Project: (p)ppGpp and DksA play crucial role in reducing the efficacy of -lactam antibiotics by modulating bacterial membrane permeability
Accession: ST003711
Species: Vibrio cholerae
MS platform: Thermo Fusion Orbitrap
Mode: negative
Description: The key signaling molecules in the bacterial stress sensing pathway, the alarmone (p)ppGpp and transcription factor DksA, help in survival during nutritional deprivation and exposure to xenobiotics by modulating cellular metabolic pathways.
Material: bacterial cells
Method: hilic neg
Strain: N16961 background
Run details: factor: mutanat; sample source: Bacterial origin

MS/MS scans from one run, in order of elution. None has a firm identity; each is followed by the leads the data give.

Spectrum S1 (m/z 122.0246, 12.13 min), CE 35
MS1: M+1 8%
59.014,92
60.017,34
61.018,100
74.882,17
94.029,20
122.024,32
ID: Likely formula C6H5NO2 ([M-H]-, ion C6H4NO2-).

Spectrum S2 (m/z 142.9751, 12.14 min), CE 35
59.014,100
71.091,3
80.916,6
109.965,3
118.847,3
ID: Tentative composition C2H4ClO5-. Another ion of the same compound would help confirm this. Confidence 0.59. The spectrum may be mixed.

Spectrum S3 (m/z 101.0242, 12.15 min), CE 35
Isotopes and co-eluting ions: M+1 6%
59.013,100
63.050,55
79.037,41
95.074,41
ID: Ion formula C4H5O3-; adduct and structure open. This scan alone may not settle the call. Some main peaks are unassigned, so the spectrum may be mixed.

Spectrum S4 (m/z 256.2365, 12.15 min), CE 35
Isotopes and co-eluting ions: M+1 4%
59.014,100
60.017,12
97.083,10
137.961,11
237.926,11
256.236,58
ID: Ion formula C16H31O2-; adduct and structure open. The selected precursor is its M+1 isotope peak. Confidence 0.98.

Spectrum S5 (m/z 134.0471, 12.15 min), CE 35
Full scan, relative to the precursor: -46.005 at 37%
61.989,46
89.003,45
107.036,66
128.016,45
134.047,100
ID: Ion formula C5H4N5-; adduct and structure open. This scan alone may not settle the call.

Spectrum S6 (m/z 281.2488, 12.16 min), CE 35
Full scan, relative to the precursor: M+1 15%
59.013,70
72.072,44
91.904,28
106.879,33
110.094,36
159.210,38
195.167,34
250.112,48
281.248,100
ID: Ion formula C18H33O2-; adduct and structure open. This scan alone may not settle the call. Some main peaks are unassigned, so the spectrum may be mixed.

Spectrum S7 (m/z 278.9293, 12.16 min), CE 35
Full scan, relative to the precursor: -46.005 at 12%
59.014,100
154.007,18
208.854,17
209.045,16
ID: Probably not a sample metabolite as such: salt cluster ion, C4H6O8ClNaK-. This scan alone may not settle the call. Confidence 0.94.

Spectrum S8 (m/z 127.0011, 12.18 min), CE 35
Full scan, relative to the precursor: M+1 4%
59.014,100 (C2H3O2-)
82.988,21
108.078,20
118.899,21
ID: Tentative composition C3H4NaO4-. Another ion of the same compound would help confirm this. Confidence 0.74.

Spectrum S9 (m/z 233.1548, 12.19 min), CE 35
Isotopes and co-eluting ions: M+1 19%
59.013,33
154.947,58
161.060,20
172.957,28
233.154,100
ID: Tentative composition C15H21O2-.

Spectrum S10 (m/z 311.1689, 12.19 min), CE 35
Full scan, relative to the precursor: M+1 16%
59.013,38 (C2H3O2-)
60.994,15
111.884,15
183.012,43 (C8H7O3S-)
192.996,16
262.909,17
311.168,100 (C17H27O3S- precursor)
ID: Likely formula C17H28O3S ([M-H]-, ion C17H27O3S-). This scan alone may not settle the call. Confidence 0.70.
Structure candidates for C17H28O3S [M-H]-, most likely first: 4-undecan-3-ylbenzenesulfonic acid, CCCCCCCCC(CC)c1ccc(S(=O)(=O)O)cc1, p=0.06; 4-undecylbenzenesulfonic acid, CCCCCCCCCCCc1ccc(S(=O)(=O)O)cc1, p=0.04; C11-LAS, CCCCCCC(CCCC)c1ccc(S(=O)(=O)O)cc1, p=0.03; not listed, p=0.87

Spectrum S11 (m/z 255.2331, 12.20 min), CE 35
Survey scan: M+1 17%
50.923,2
59.014,100 (C2H3O2-)
71.028,2
89.092,3
156.990,4
205.238,2
255.233,69 (C16H31O2- precursor)
ID: Likely formula C16H32O2 ([M-H]-, ion C16H31O2-). Confidence 0.85.
Structure candidates for C16H32O2 [M-H]-, most likely first: Tetradecyl acetate, CCCCCCCCCCCCCCOC(C)=O, p=0.13; tetradecan-2-yl acetate, CCCCCCCCCCCCC(C)OC(C)=O, p=0.04; not listed, p=0.83

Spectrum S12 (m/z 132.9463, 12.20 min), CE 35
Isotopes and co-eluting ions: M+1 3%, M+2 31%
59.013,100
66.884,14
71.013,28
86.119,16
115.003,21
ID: No annotation.

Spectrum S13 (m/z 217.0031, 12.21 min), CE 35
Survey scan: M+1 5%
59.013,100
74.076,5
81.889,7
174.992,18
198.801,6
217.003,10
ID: Losses from the precursor: C2H2O to 174.992. Tentative formulas, best first: C4H11O6P2- 0.20.

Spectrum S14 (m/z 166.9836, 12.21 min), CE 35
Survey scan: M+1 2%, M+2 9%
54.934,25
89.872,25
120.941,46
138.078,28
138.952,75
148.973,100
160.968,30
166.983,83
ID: Likely inorganic or metal-containing ion. This scan alone may not settle the call. Confidence 0.78.

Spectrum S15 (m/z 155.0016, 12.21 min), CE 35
59.014,100 (C2H3O2-)
ID: Tentative composition C3H7O5S-. This spectrum alone may not be enough to confirm it. Confidence 0.79.
Structure candidates for C3H8O5S [M-H]-, most likely first: LLQ, O=S(=O)(O)CC(O)CO, p=0.45; 2,2-dihydroxypropane-1-sulfonic acid, CC(O)(O)CS(=O)(=O)O, p=0.03; not listed, p=0.52
